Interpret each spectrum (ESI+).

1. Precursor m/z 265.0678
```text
97.0288 | 5 <C5H5O2+>
98.9757 | 3
201.1269 | 9
215.0311 | 49
217.1224 | 4
219.0628 | 14 <C10H12NaO4+ (CH2O2 lost)>
219.1375 | 4
229.0471 | 13
229.1216 | 7
247.0574 | 100 <C11H12NaO5+ (H2O lost)>
247.1304 | 4
265.0683 | 27 <C11H14NaO6+ precursor>
```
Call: Best ion formula, uncertain: C11H14NaO6+. Retention 164 s.
Chance of each structure for C11H14O6 [M+Na]+: COC(=O)C1=COC(O)C2C(CO)=CCC12O (in silico), p=11%; COC(=O)C1=COC(O)=C2C(C)(O)CCC12O, p=6%; COC(=O)C1=COC(O)C2C(C)=CC(O)C12O, p=6%; COC(=O)C1=COC(O)C2C1C=CC2(O)CO, p=5%; other, p=72%

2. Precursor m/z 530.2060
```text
85.0288 | 6 <C4H5O2+>
120.9956 | 8 <C3H5O3S+>
127.0392 | 4
132.0113 | 4
138.0219 | 24 <C3H8NO3S+>
185.1327 | 4 <C14H17+>
199.1117 | 5 <C14H15O+>
200.1155 | 3
201.1272 | 40 <C14H17O+>
213.1272 | 48 <C15H17O+>
214.1316 | 5
217.1217 | 9 <C14H17O2+>
219.1374 | 17 <C14H19O2+>
229.1220 | 20 <C15H17O2+>
230.1271 | 7
231.1375 | 51 <C15H19O2+>
232.1454 | 100 <C15H20O2+•>
247.1325 | 34 <C15H19O3+>
263.1093 | 3
264.1310 | 3
265.1431 | 4 <C15H21O4+>
350.1412 | 17
```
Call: C24H36NO10S+; most likely C24H35NO10S as [M+H]+. No structure assigned. This scan alone may not settle the call. Retention 172 s.

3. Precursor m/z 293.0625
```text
85.0290 | 4 <C4H5O2+>
97.0291 | 3 <C5H5O2+>
98.9756 | 3
115.0392 | 2
198.0456 | 2
199.0368 | 2
200.0398 | 9
231.0630 | 5 <C11H12NaO4+ (CH2O3 lost)>
232.0657 | 18
243.0268 | 3
247.0580 | 4 <C11H12NaO5+ (CH2O2 lost)>
261.0367 | 57 <C11H10NaO6+ (CH4O lost)>
261.0637 | 3
275.0520 | 8 <C12H12NaO6+ (H2O lost)>
293.0633 | 100 <C12H14NaO7+ precursor>
```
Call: C12H14NaO7+; most likely C12H14O7 as [M+Na]+. No structure assigned. Retention 173 s.

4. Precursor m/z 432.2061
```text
85.0289 | 85 <C4H5O2+>
87.0445 | 46 <C4H7O2+>
97.0288 | 83 <C5H5O2+>
99.0444 | 5 <C5H7O2+>
103.0394 | 13 <C4H7O3+>
113.0235 | 8 <C5H5O3+>
115.0392 | 91 <C5H7O3+>
131.0339 | 18 <C5H7O4+>
133.0495 | 64 <C5H9O4+>
141.0181 | 49 <C6H5O4+>
145.0494 | 6 <C6H9O4+>
150.0760 | 11 <C5H12NO4+>
159.0287 | 51 <C6H7O5+>
161.0443 | 5 <C6H9O5+>
177.0392 | 100 <C6H9O6+>
227.0551 | 7 <C10H11O6+>
245.0650 | 5
247.1173 | 5
255.0497 | 14
273.0601 | 78
291.0708 | 18
361.1488 | 23 <C16H25O9+ (H9NO3 lost)>
```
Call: C16H34NO12+; most likely C16H30O12 as [M+NH4]+. No structure assigned. Retention 174 s.

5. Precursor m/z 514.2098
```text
85.0289 | 4
122.0271 | 29 <C3H8NO2S+>
185.1322 | 7 <C14H17+>
213.1271 | 76 <C15H17O+>
231.1376 | 100 <C15H19O2+>
352.1573 | 11 <C18H26NO4S+>
```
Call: C24H36NO9S+; most likely C24H35NO9S as [M+H]+. No structure assigned. Retention 177 s.

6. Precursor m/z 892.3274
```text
85.0288 | 11 <C4H5O2+>
91.0394 | 4 <C3H7O3+>
97.0289 | 6 <C5H5O2+>
127.0392 | 6 <C6H7O3+>
145.0493 | 9 <C6H9O4+>
149.0596 | 27 <C9H9O2+>
159.0439 | 14 <C10H7O2+>
163.0607 | 7 <C6H11O5+>
177.0545 | 54 <C10H9O3+>
191.0702 | 100 <C11H11O3+>
195.0653 | 6 <C10H11O4+>
209.0806 | 32 <C11H13O4+>
```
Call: C35H58NO25+; most likely C35H54O25 as [M+NH4]+. No structure assigned. Retention 180 s.

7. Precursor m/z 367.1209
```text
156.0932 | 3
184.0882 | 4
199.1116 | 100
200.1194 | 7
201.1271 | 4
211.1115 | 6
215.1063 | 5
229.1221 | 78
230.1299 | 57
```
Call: Ranked ion formulas (unconfirmed): C18H23O6S+ 0.81; C20H20N2O3P+ 0.12. Top candidate: [M+H]+ of C18H22O6S. Under C18H23O6S+: assigned ions: 229.1221 C15H17O2+, 215.1063 C14H15O2+, 211.1115 C15H15O+, 201.1271 C14H17O+, 199.1116 C14H15O+. Retention 180 s.

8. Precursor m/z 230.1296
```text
157.1013 | 4 <C12H13+ (CH3N3O lost)>
159.0804 | 3
174.1037 | 5
185.0960 | 35
187.1104 | 3
199.1120 | 3
200.1189 | 80 <C12H14N3+ (CH2O lost)>
201.1269 | 5
202.0987 | 9 <C11H12N3O+ (C2H4 lost)>
202.1291 | 3
212.1157 | 4
213.1273 | 19 <C13H15N3+•>
215.1064 | 46 <C12H13N3O+•>
230.1296 | 100 <C13H16N3O+ precursor>
```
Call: C13H16N3O+; most likely C13H15N3O as [M+H]+. No structure assigned. Retention 181 s.

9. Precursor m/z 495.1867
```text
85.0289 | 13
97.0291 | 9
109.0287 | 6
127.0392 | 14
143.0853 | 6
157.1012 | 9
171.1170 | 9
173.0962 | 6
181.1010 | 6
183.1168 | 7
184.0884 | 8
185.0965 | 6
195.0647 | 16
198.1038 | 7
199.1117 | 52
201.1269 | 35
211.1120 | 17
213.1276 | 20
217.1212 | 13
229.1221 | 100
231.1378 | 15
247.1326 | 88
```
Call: Ranked ion formulas (unconfirmed): C24H31O11+ 0.53; C25H27N4O7+ 0.09. Top candidate: [M+H]+ of C24H30O11. Under C24H31O11+: assigned ions: 247.1326 C15H19O3+, 231.1378 C15H19O2+, 229.1221 C15H17O2+, 213.1276 C15H17O+, 211.1120 C15H15O+, 201.1269 C14H17O+, 199.1117 C14H15O+, 195.0647 C10H11O4+, 185.0965 C13H13O+, 183.1168 C14H15+, 181.1010 C14H13+, 173.0962 C12H13O+, 171.1170 C13H15+, 157.1012 C12H13+, 143.0853 C11H11+, 127.0392 C6H7O3+, 109.0287 C6H5O2+, 97.0291 C5H5O2+, 85.0289 C4H5O2+. Retention 182 s.

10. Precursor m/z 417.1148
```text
97.0288 | 7 <C5H5O2+>
115.0392 | 4 <C5H7O3+>
124.0134 | 3
171.0418 | 7 <C9H8NaO2+>
185.0211 | 6 <C9H6NaO3+>
192.0392 | 53 <C8H9NaO4+•>
197.0211 | 4
198.0287 | 18 <C10H7NaO3+•>
205.0467 | 5 <C9H10NaO4+>
217.0475 | 3
229.0470 | 7 <C11H10NaO4+>
230.0549 | 25 <C11H11NaO4+•>
248.0653 | 100 <C11H13NaO5+•>
249.0732 | 4 <C11H14NaO5+>
367.0784 | 37
371.1100 | 43 <C18H20NaO7+ (CH2O2 lost)>
399.1043 | 14 <C19H20NaO8+ (H2O lost)>
417.1153 | 19 <C19H22NaO9+ precursor>
```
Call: C19H22NaO9+; most likely C19H22O9 as [M+Na]+. No structure assigned. Retention 183 s.

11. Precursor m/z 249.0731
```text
157.1008 | 5
159.0806 | 4
185.1324 | 6
198.1037 | 7
199.0365 | 58
201.1277 | 4
203.0678 | 9 <C10H12NaO3+ (CH2O2 lost)>
203.1435 | 4
213.0522 | 13
213.1272 | 20
231.0627 | 100 <C11H12NaO4+ (H2O lost)>
231.1375 | 13
249.0732 | 21 <C11H14NaO5+ precursor>
```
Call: [M+Na]+ of C11H14O5; best candidate, uncertain: Genipin, COC(=O)C1=COC(O)C2C(CO)=CCC12. Class: Prenol lipids. Retention 184 s.
Chance of each structure for C11H14O5 [M+Na]+: Genipin, COC(=O)C1=COC(O)C2C(CO)=CCC12, p=56%; COC(=O)C1=C2CCC(C)=C2C(O)OC1O, p=7%; other, p=37%

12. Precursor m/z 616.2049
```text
85.0288 | 6 <C4H5O2+>
107.0493 | 6 <C7H7O+>
122.0271 | 19 <C3H8NO2S+>
167.0702 | 40 <C9H11O3+>
173.0600 | 7 <C11H9O2+>
199.1117 | 47 <C14H15O+>
205.0857 | 13 <C12H13O3+>
211.1110 | 7 <C15H15O+>
213.1275 | 10 <C15H17O+>
217.0855 | 12 <C13H13O3+>
219.1016 | 5 <C13H15O3+>
229.1221 | 100 <C15H17O2+>
231.1019 | 10 <C14H15O3+>
231.1376 | 14 <C15H19O2+>
232.1458 | 9
247.0965 | 9 <C14H15O4+>
249.1127 | 5 <C14H17O4+>
330.1100 | 12 <C18H18O6+•>
350.1429 | 10 <C18H24NO4S+>
351.1226 | 6
383.1482 | 31 <C22H23O6+>
401.1579 | 8 <C26H25O2S+>
```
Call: Best ion formula, uncertain: C27H38NO13S+. This scan alone may not settle the call. Retention 185 s.

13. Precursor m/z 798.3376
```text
105.0701 | 8 <C8H9+>
125.0597 | 6 <C7H9O2+>
133.0647 | 4
165.0908 | 26 <C10H13O2+>
193.0857 | 15 <C11H13O3+>
197.0805 | 3
211.0962 | 100 <C11H15O4+>
229.1068 | 6 <C11H17O5+>
```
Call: Best ion formula, uncertain: C32H57NNaO20+. This ion alone may not settle the call. Retention 196 s.

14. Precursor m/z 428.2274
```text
157.1009 | 5 <C12H13+>
170.1089 | 3
171.1165 | 4
185.1323 | 11 <C14H17+>
198.1037 | 13 <C14H14O+•>
201.1271 | 9 <C14H17O+>
213.1271 | 100 <C15H17O+>
231.1376 | 61 <C15H19O2+>
249.1481 | 78 <C15H21O3+>
```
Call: [M+NH4]+ of C21H30O8; a weak lead is Pteroside D, Cc1cc2c(c(C)c1CCOC1OC(CO)C(O)C(O)C1O)C(=O)C(C)(C)C2O or something close to it. Retention 198 s.
Chance of each structure for C21H30O8 [M+NH4]+: Pteroside D, Cc1cc2c(c(C)c1CCOC1OC(CO)C(O)C(O)C1O)C(=O)C(C)(C)C2O, p=31%; Pteroside A, Cc1cc2c(c(C)c1CCOC1OC(CO)C(O)C(O)C1O)C(=O)C(C)(CO)C2, p=24%; Cc1cc2c(c(CO)c1CCOC1OC(CO)C(O)C(O)C1O)C(=O)C(C)C2C, p=4%; other, p=41%

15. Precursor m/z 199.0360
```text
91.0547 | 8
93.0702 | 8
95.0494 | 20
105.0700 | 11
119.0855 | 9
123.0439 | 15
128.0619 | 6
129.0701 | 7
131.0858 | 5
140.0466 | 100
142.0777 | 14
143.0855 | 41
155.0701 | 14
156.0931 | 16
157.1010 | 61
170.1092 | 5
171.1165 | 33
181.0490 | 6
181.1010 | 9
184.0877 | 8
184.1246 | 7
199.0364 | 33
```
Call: Best ion formula, uncertain: C10H8NaO3+. Possibly formed in the source. Retention 198 s.

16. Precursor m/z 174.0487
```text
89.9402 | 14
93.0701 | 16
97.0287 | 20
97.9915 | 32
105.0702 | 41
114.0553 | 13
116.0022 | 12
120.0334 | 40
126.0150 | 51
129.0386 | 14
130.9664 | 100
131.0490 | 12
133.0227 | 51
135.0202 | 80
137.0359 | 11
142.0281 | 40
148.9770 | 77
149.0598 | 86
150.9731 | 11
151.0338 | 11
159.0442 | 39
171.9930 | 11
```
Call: Not annotated. Retention 201 s.

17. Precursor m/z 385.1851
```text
95.0859 | 7 <C7H11+>
97.0288 | 21 <C5H5O2+>
105.0701 | 6 <C8H9+>
107.0860 | 7 <C8H11+>
119.0856 | 7 <C9H11+>
121.1013 | 4 <C9H13+>
123.0805 | 21 <C8H11O+>
133.0649 | 4 <C9H9O+>
133.1010 | 5 <C10H13+>
145.1010 | 5 <C11H13+>
147.1168 | 8 <C11H15+>
149.0960 | 19 <C10H13O+>
151.0752 | 23 <C9H11O2+>
161.1323 | 20 <C12H17+>
165.1273 | 11 <C11H17O+>
171.1166 | 10 <C13H15+>
179.1427 | 6 <C12H19O+>
189.1272 | 82 <C13H17O+>
199.0365 | 6
207.1378 | 100 <C13H19O2+>
225.1484 | 8 <C13H21O3+>
231.0626 | 18
```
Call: C19H29O8+; most likely C19H28O8 as [M+H]+. No structure assigned. Retention 201 s.

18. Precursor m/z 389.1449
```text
79.0546 | 6 <C6H7+>
81.0704 | 6 <C6H9+>
97.0288 | 41 <C5H5O2+>
105.0702 | 39 <C8H9+>
107.0496 | 8 <C7H7O+>
125.0599 | 21 <C7H9O2+>
133.0648 | 19 <C9H9O+>
151.0753 | 14 <C9H11O2+>
165.0909 | 76 <C10H13O2+>
177.0548 | 3
179.0702 | 6 <C10H11O3+>
193.0856 | 29 <C11H13O3+>
197.0811 | 8 <C10H13O4+>
198.0290 | 4
199.0368 | 8
211.0964 | 100 <C11H15O4+>
```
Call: C17H25O10+; most likely C17H24O10 as [M+H]+. No structure assigned. Retention 203 s.

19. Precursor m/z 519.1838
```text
85.0289 | 4 <C4H5O2+>
95.0859 | 7 <C7H11+>
107.0858 | 5 <C8H11+>
109.1014 | 32 <C8H13+>
119.0856 | 27 <C9H11+>
121.1011 | 5 <C9H13+>
123.0803 | 4 <C8H11O+>
133.1012 | 11 <C10H13+>
135.1168 | 56 <C10H15+>
137.0959 | 5 <C9H13O+>
175.1480 | 35 <C13H19+>
177.0545 | 4 <C10H9O3+>
193.1586 | 44 <C13H21O+>
195.0650 | 21 <C10H11O4+>
211.1690 | 33 <C13H23O2+>
240.1114 | 4
270.1221 | 9 <C15H19NaO3+•>
271.1301 | 50 <C15H20NaO3+>
433.1829 | 19 <C21H30NaO8+ (C3H2O3 lost)>
445.1820 | 4
475.1934 | 34 <C23H32NaO9+ (CO2 lost)>
519.1843 | 100 <C24H32NaO11+ precursor>
```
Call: Best ion formula, uncertain: C24H32NaO11+. This ion alone may not settle the call. Retention 207 s.

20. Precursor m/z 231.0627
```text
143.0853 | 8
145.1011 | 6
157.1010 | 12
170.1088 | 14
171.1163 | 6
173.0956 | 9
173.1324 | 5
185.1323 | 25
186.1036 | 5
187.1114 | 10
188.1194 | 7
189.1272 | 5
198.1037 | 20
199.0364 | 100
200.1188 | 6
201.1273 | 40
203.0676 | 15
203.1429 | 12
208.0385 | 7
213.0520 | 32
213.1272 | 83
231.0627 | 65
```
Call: C11H12NaO4+; most likely C11H12O4 as [M+Na]+. No structure assigned. Retention 211 s.

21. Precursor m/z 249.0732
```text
119.0855 | 3
147.0801 | 3
159.1166 | 3
161.0960 | 4
173.0958 | 4
174.1038 | 5
185.1322 | 3
189.1272 | 15
199.0364 | 60
201.1272 | 6
203.0676 | 11 <C10H12NaO3+ (CH2O2 lost)>
213.0518 | 13
213.1280 | 10
231.0625 | 100 <C11H12NaO4+ (H2O lost)>
231.1377 | 8
249.0731 | 15 <C11H14NaO5+ precursor>
```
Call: [M+Na]+ of C11H14O5; best candidate, uncertain: Genipin, COC(=O)C1=COC(O)C2C(CO)=CCC12. Retention 213 s.
Chance of each structure for C11H14O5 [M+Na]+: Genipin, COC(=O)C1=COC(O)C2C(CO)=CCC12, p=59%; COC(=O)C1=C2CCC(C)=C2C(O)OC1O, p=5%; other, p=36%

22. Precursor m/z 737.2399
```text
81.0703 | 7 <C6H9+>
83.8857 | 4
90.9975 | 5
137.0587 | 4
142.0989 | 4
173.0571 | 9 <C9H10NaO2+>
181.0494 | 28 <C9H9O4+>
182.0531 | 9
195.0651 | 9 <C10H11O4+>
217.0470 | 21 <C10H10NaO4+>
301.2164 | 5 <C20H29O2+>
302.2180 | 8
341.1326 | 5 <C27H17+>
361.0898 | 16 <C16H18NaO8+>
529.1488 | 7 <C28H26NaO9+>
737.2405 | 100 <C36H42NaO15+ precursor>
```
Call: C36H42NaO15+; most likely C36H42O15 as [M+Na]+. No structure assigned. This scan alone may not settle the call. Retention 214 s.

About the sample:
Organism: Stachytarpheta cayennensis
Mass spectrometer: Q Exactive
Preparation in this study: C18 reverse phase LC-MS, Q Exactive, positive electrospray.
Extract: methanol-water (4:1)
Method: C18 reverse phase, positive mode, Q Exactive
Latitude and longitude as deposited: 21.63 N, 158.04 W
Material: plant
Title: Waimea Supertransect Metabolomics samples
